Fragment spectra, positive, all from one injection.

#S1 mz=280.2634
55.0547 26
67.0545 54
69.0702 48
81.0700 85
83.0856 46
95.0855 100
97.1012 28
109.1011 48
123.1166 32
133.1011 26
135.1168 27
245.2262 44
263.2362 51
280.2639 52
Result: Composition C18H34NO+; not identified further. Likely class: Fatty Acyls. Estimated probability 1.00. RT = 6.0 min.
Assigned peaks: 280.2639 = C18H34NO+ precursor; 263.2362 = C18H31O+ (loss of NH3); 245.2262 = C18H29+ (loss of H2O + NH3); 135.1168 = C10H15+; 133.1011 = C10H13+; 123.1166 = C9H15+; 109.1011 = C8H13+; 97.1012 = C7H13+; 95.0855 = C7H11+; 83.0856 = C6H11+; 81.0700 = C6H9+; 69.0702 = C5H9+; 67.0545 = C5H7+; 55.0547 = C4H7+

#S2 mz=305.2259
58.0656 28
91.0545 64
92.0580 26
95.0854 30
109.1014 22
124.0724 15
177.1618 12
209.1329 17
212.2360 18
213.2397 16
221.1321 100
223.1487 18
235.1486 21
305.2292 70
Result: Ion formula probably C23H29+. This ion alone may not settle the call. Estimated probability 0.64. RT = 6.4 min.
Assigned peaks: 305.2292 = C23H29+ precursor; 235.1486 = C18H19+ (loss of C5H10); 223.1487 = C17H19+ (loss of C6H10); 221.1321 = C17H17+ (loss of C6H12); 209.1329 = C16H17+ (loss of C7H12); 109.1014 = C8H13+; 95.0854 = C7H11+; 91.0545 = C7H7+

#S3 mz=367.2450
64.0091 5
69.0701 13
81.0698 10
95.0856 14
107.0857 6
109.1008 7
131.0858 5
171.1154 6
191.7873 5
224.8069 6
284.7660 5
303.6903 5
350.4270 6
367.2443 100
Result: Ion formula probably C19H36NaO5+. This ion alone may not settle the call. Estimated probability 0.56. RT = 5.9 min.
Assigned peaks: 367.2443 = C19H36NaO5+ precursor; 131.0858 = C10H11+; 109.1008 = C8H13+; 107.0857 = C8H11+; 95.0856 = C7H11+; 81.0698 = C6H9+; 69.0701 = C5H9+

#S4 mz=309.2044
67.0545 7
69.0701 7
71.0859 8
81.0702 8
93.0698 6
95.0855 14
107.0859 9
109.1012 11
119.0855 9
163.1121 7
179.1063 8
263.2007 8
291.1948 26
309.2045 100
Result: Losses from the precursor: H2O to 291.1948. By mass alone: 163.1121 C11H15O+, 119.0855 C9H11+, 109.1012 C8H13+, 107.0859 C8H11+, 95.0855 C7H11+, 93.0698 C7H9+, 81.0702 C6H9+, 71.0859 C5H11+, 69.0701 C5H9+, 67.0545 C5H7+. No formula scored well. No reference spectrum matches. RT = 5.5 min

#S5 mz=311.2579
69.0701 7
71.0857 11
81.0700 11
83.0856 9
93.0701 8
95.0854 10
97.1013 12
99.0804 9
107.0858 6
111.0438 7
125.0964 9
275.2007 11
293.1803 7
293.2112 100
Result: Composition C19H35O3+; not identified further. Some main peaks are unassigned, so the spectrum may be mixed. RT = 6.1 min

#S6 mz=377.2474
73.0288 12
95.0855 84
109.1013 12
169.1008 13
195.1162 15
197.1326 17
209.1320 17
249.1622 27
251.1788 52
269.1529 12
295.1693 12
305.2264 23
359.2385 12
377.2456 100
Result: Ion formula probably C26H33O2+. Estimated probability 0.86. RT = 6.4 min.
Assigned peaks: 377.2456 = C26H33O2+ precursor; 305.2264 = C23H29+ (loss of C3H4O2); 295.1693 = C20H23O2+ (loss of C6H10); 269.1529 = C18H21O2+; 251.1788 = C19H23+; 209.1320 = C16H17+; 197.1326 = C15H17+; 195.1162 = C15H15+; 169.1008 = C13H13+; 109.1013 = C8H13+; 95.0855 = C7H11+; 73.0288 = C3H5O2+

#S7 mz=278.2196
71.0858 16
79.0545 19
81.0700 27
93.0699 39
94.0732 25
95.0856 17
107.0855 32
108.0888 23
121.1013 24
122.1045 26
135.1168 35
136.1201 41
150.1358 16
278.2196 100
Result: Composition C18H29O2+; not identified further. The selected precursor is its M+1 isotope peak. Estimated probability 0.98. RT = 6.5 min

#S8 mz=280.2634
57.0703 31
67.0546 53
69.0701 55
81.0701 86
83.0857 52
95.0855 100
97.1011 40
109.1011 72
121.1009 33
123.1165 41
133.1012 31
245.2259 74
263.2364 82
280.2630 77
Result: Composition C18H34NO+; not identified further. Estimated probability 1.00. RT = 6.7 min.
Assigned peaks: 280.2630 = C18H34NO+ precursor; 263.2364 = C18H31O+ (loss of NH3); 245.2259 = C18H29+ (loss of H2O + NH3); 133.1012 = C10H13+; 123.1165 = C9H15+; 109.1011 = C8H13+; 97.1011 = C7H13+; 95.0855 = C7H11+; 83.0857 = C6H11+; 81.0701 = C6H9+; 69.0701 = C5H9+; 67.0546 = C5H7+; 57.0703 = C4H9+

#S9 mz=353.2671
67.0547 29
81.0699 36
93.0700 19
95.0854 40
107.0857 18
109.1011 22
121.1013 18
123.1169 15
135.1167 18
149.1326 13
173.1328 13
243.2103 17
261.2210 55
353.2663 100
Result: By mass alone: 149.1326 C11H17+, 135.1167 C10H15+, 123.1169 C9H15+, 109.1011 C8H13+, 107.0857 C8H11+, 95.0854 C7H11+, 93.0700 C7H9+, 81.0699 C6H9+, 67.0547 C5H7+. No formula scored well. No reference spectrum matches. RT = 6.9 min

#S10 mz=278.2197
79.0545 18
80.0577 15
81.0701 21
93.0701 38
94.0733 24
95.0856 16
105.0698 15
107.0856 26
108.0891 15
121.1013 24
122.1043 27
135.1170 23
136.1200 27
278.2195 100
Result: Composition C18H29O2+; not identified further. Likely class: Fatty Acyls. The selected precursor is its M+1 isotope peak. Estimated probability 0.98. RT = 6.0 min

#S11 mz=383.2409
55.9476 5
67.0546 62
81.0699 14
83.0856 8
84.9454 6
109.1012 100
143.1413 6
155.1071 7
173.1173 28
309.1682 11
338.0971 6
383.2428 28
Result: Likely formula C19H36O6 ([M+Na]+, ion C19H36NaO6+). This scan alone may not settle the call. Estimated probability 0.75. RT = 5.7 min.
Assigned peaks: 383.2428 = C19H36NaO6+ precursor; 173.1173 = C9H17O3+; 155.1071 = C9H15O2+; 109.1012 = C8H13+; 83.0856 = C6H11+; 81.0699 = C6H9+; 67.0546 = C5H7+

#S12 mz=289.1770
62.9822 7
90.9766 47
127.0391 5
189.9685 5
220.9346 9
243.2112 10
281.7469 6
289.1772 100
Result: Likely inorganic or metal-containing ion. Estimated probability 0.80. RT = 6.4 min

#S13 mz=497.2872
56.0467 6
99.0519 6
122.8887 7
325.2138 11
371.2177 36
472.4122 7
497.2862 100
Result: Ion formula probably C28H42NaO6+. RT = 6.7 min

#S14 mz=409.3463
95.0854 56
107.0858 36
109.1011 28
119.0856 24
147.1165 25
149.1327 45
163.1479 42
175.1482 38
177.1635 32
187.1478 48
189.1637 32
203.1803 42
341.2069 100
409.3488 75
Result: Composition C29H45O+; not identified further. Estimated probability 1.00. RT = 6.4 min.
Assigned peaks: 409.3488 = C29H45O+ precursor; 203.1803 = C15H23+; 189.1637 = C14H21+; 187.1478 = C14H19+; 177.1635 = C13H21+; 175.1482 = C13H19+; 163.1479 = C12H19+; 149.1327 = C11H17+; 147.1165 = C11H15+; 119.0856 = C9H11+; 109.1011 = C8H13+; 107.0858 = C8H11+; 95.0854 = C7H11+

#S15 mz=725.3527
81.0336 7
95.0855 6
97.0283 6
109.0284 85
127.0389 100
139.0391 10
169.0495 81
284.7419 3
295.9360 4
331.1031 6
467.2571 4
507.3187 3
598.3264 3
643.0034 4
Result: Formula candidates: C40H53O12+ (score 0.78, explains 83%). Top candidate: [M+H]+ of C40H52O12. Under C40H53O12+: fragments: 467.2571 C32H35O3+, 331.1031 C14H19O9+, 169.0495 C8H9O4+, 139.0391 C7H7O3+, 127.0389 C6H7O3+, 109.0284 C6H5O2+, 97.0283 C5H5O2+, 95.0855 C7H11+, 81.0336 C5H5O+. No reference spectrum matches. RT = 6.8 min

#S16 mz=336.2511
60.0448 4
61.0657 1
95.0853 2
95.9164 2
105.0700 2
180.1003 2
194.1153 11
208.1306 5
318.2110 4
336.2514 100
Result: Ion formula probably C18H35NNaO3+. This scan alone may not settle the call. Estimated probability 0.84. RT = 5.4 min.
Assigned peaks: 336.2514 = C18H35NNaO3+ precursor; 208.1306 = C10H19NNaO2+; 194.1153 = C9H17NNaO2+; 180.1003 = C8H15NNaO2+; 105.0700 = C8H9+; 95.0853 = C7H11+; 61.0657 = C3H9O+; 60.0448 = C2H6NO+
Possible structures for C18H35NO3 [M+Na]+ (probability): N-palmitoylglycine, CCCCCCCCCCCCCCCC(=O)NCC(=O)O 21%; other 79%

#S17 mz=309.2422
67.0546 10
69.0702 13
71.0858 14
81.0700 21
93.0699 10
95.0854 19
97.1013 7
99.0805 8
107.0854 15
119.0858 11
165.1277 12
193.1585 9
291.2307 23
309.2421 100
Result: Likely formula C19H32O3 ([M+H]+, ion C19H33O3+). Estimated probability 0.74. RT = 6.3 min.
Assigned peaks: 309.2421 = C19H33O3+ precursor; 193.1585 = C13H21O+; 165.1277 = C11H17O+; 119.0858 = C9H11+; 107.0854 = C8H11+; 99.0805 = C6H11O+; 97.1013 = C7H13+; 95.0854 = C7H11+; 93.0699 = C7H9+; 81.0700 = C6H9+; 71.0858 = C5H11+; 69.0702 = C5H9+; 67.0546 = C5H7+
Possible structures for C19H32O3 [M+H]+ (probability): CCCCCc1cc(C)c(CCCCCCCCC(=O)O)o1 30%; 8-(3,4-dimethyl-5-pentylfuran-2-yl)octanoic acid, CCCCCc1oc(CCCCCCCC(=O)O)c(C)c1C 3%; other 67%

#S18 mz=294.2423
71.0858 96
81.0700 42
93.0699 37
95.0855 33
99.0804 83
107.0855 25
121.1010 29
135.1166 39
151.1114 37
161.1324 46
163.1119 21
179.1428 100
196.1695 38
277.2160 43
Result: A weak lead: FA 18:3;O amide, C18H31NO2, [M+H]+. Estimated probability 0.52. RT = 5.9 min.
Assigned peaks: 277.2160 = C18H29O2+ (loss of NH3); 196.1695 = C12H22NO+ (loss of C6H10O); 179.1428 = C12H19O+; 163.1119 = C11H15O+; 161.1324 = C12H17+; 151.1114 = C10H15O+; 135.1166 = C10H15+; 107.0855 = C8H11+; 99.0804 = C6H11O+; 95.0855 = C7H11+; 93.0699 = C7H9+; 81.0700 = C6H9+; 71.0858 = C5H11+

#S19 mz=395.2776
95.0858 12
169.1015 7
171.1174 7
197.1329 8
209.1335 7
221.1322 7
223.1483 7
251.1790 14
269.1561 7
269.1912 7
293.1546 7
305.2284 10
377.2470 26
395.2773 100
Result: By mass alone: 169.1015 C13H13+, 95.0858 C7H11+. No formula scored well. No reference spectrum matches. RT = 6.8 min

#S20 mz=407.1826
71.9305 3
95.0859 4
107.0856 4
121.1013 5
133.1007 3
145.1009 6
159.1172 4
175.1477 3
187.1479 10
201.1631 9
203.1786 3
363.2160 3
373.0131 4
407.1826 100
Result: By mass alone: 159.1172 C12H15+, 145.1009 C11H13+, 133.1007 C10H13+, 107.0856 C8H11+, 95.0859 C7H11+. No formula scored well. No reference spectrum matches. RT = 6.4 min

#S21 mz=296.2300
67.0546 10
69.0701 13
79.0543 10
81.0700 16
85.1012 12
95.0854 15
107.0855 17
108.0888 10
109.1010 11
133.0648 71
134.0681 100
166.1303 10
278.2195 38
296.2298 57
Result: Ion formula probably C18H31O3+. The selected precursor is its M+1 isotope peak. RT = 5.6 min

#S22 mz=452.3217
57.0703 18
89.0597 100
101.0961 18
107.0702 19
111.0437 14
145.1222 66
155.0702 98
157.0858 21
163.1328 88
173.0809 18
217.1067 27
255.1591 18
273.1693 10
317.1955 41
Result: [M+NH4]+ of C22H42O8, probably Bis[2-(2-butoxyethoxy)ethyl] hexandioate, CCCCOCCOCCOC(=O)CCCCC(=O)OCCOCCOCCCC. Estimated probability 0.71. RT = 6.4 min.
Assigned peaks: 217.1067 = C10H17O5+; 173.0809 = C8H13O4+; 163.1328 = C8H19O3+ (*OCCOCCOCCCC); 157.0858 = C8H13O3+; 155.0702 = C8H11O3+; 145.1222 = C8H17O2+ (*CCOCCOCCCC); 111.0437 = C6H7O2+; 107.0702 = C4H11O3+; 101.0961 = C6H13O+ (*CCOCCCC); 89.0597 = C4H9O2+; 57.0703 = C4H9+ (*CCCC)
Possible structures for C22H42O8 [M+NH4]+ (probability): Bis[2-(2-butoxyethoxy)ethyl] hexandioate, CCCCOCCOCCOC(=O)CCCCC(=O)OCCOCCOCCCC 71%; bis[2-(2-butoxyethoxy)ethyl] 2-propylpropanedioate, CCCCOCCOCCOC(=O)C(CCC)C(=O)OCCOCCOCCCC 3%; other 26%

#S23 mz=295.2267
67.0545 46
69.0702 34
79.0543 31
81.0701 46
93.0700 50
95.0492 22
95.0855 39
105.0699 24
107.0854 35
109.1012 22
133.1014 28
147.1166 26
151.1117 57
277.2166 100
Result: A weak lead: FA 18:3;O, C18H30O3, [M+H]+. Estimated probability 0.56. RT = 6.8 min.
Assigned peaks: 277.2166 = C18H29O2+ (loss of H2O); 151.1117 = C10H15O+; 147.1166 = C11H15+; 133.1014 = C10H13+; 109.1012 = C8H13+; 107.0854 = C8H11+; 105.0699 = C8H9+; 95.0855 = C7H11+; 95.0492 = C6H7O+; 93.0700 = C7H9+; 81.0701 = C6H9+; 79.0543 = C6H7+; 69.0702 = C5H9+; 67.0545 = C5H7+

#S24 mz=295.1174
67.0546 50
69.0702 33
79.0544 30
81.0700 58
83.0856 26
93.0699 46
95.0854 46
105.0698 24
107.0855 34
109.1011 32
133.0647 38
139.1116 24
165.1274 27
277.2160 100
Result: Composition C15H19O6+; not identified further. Estimated probability 0.95. RT = 5.6 min.
Assigned peaks: 165.1274 = C11H17O+; 139.1116 = C9H15O+; 133.0647 = C9H9O+; 109.1011 = C8H13+; 107.0855 = C8H11+; 105.0698 = C8H9+; 95.0854 = C7H11+; 93.0699 = C7H9+; 83.0856 = C6H11+; 81.0700 = C6H9+; 79.0544 = C6H7+; 69.0702 = C5H9+; 67.0546 = C5H7+

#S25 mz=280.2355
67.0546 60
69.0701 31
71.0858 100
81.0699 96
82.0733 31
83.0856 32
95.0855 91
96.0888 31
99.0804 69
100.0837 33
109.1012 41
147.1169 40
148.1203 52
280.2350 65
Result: Composition C18H31O2+; not identified further. Likely class: Fatty Acyls. The selected precursor is its M+1 isotope peak. Estimated probability 0.94. RT = 6.8 min

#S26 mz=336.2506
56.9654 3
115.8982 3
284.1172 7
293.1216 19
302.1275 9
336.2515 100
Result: Ion formula probably C18H35NNaO3+. This ion alone may not settle the call. RT = 5.8 min

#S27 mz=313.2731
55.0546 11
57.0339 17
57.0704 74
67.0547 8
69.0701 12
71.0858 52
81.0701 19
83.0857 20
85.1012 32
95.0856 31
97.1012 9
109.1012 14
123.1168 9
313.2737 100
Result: Probably MG 16:0, C19H38O4, as [M+H-H2O]+. Estimated probability 0.84. RT = 6.1 min.
Assigned peaks: 313.2737 = C19H37O3+ precursor; 123.1168 = C9H15+; 109.1012 = C8H13+; 97.1012 = C7H13+; 95.0856 = C7H11+; 85.1012 = C6H13+; 83.0857 = C6H11+; 81.0701 = C6H9+; 71.0858 = C5H11+; 69.0701 = C5H9+; 67.0547 = C5H7+; 57.0704 = C4H9+; 57.0339 = C3H5O+; 55.0546 = C4H7+

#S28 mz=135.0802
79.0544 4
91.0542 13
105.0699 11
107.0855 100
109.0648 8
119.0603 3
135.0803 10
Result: Likely formula C9H10O ([M+H]+, ion C9H11O+). Estimated probability 0.88. RT = 5.6 min.
Assigned peaks: 135.0803 = C9H11O+ precursor; 109.0648 = C7H9O+ (loss of C2H2); 107.0855 = C8H11+ (loss of CO); 105.0699 = C8H9+ (loss of CH2O); 91.0542 = C7H7+ (loss of C2H4O)
Possible structures for C9H10O [M+H]+ (probability): 3,4-Dimethylbenzaldehyde, Cc1ccc(C=O)cc1C 15%; 2,4-Dimethylbenzaldehyde, Cc1ccc(C=O)c(C)c1 7%; 3,5-Dimethylbenzaldehyde, Cc1cc(C)cc(C=O)c1 4%; other 74%

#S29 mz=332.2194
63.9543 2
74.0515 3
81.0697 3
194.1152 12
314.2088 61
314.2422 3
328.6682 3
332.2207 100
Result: Ion formula probably C18H31NNaO3+. Estimated probability 0.82. RT = 5.8 min.
Assigned peaks: 332.2207 = C18H31NNaO3+ precursor; 314.2088 = C18H29NNaO2+ (loss of H2O); 194.1152 = C9H17NNaO2+; 81.0697 = C6H9+

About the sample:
Source given for the study: environmental samples
MS platform: Q Exactive
This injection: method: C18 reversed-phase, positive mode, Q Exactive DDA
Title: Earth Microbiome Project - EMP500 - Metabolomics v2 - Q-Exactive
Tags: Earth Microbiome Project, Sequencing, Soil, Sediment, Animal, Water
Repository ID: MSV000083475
